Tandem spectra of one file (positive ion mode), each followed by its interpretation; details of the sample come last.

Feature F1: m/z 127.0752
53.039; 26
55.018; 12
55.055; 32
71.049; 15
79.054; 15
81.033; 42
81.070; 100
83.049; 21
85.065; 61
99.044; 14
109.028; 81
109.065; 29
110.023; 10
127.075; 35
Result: Ion C7H11O2+, likely [M+H]+ of C7H10O2; structure open. Retention time: 7.4 min.
Peak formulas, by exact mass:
53.039 C4H5+
55.018 C3H3O+
55.055 C4H7+
71.049 C4H7O+
79.054 C6H7+
81.033 C5H5O+
81.070 C6H9+
83.049 C5H7O+
85.065 C5H9O+
99.044 C5H7O2+
109.065 C7H9O+
127.075 C7H11O2+ precursor

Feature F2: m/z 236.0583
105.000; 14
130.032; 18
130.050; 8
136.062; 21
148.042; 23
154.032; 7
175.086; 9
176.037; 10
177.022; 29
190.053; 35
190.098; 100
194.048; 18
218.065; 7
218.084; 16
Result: Ion C8H14NO5S+, likely [M+H]+ of C8H13NO5S; structure open. Likely class: Carboxylic acids and derivatives. Retention time: 7.4 min.
Peak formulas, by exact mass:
105.000 C3H5O2S+
130.032 C5H8NOS+
130.050 C5H8NO3+
148.042 C5H10NO2S+
154.032 C7H8NOS+
176.037 C6H10NO3S+
177.022 C6H9O4S+
190.053 C7H12NO3S+
194.048 C6H12NO4S+
Possible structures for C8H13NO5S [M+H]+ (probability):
S(2-carboxyethyl)mercapturic acid, CC(=O)NC(CSCCC(=O)O)C(=O)O 49%
none of these 51%

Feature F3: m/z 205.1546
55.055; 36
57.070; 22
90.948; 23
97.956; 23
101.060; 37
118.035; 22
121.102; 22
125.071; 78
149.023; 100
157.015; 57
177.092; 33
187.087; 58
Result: Ion formula probably C9H21N2O3+. Another ion of the same compound would help confirm this. Retention time: 7.4 min.

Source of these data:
Source: Homo sapiens
Method: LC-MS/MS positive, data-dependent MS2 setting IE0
Material: urine
Treatment: smokers
Title: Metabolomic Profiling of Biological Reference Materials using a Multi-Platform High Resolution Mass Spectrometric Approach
